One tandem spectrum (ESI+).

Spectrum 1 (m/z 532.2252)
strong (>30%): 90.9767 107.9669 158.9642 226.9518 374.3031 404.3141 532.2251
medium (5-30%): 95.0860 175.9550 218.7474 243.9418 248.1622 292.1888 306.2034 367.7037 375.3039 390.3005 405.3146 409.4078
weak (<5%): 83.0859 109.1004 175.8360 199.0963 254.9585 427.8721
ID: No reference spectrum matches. No formula scored well. Small ions: 109.1004 C8H13+, 95.0860 C7H11+, 83.0859 C6H11+. Elutes at 11.3 min.

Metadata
Source given for the study: environmental samples
Mass spectrometer: Q Exactive
Preparation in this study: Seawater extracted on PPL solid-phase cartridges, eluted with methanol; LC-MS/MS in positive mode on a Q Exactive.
Method: positive mode
Extract: PPL solid-phase extraction
Material: seawater dissolved organic matter
Data set: Marine DOM Hawaii K-Bay Survey
Repository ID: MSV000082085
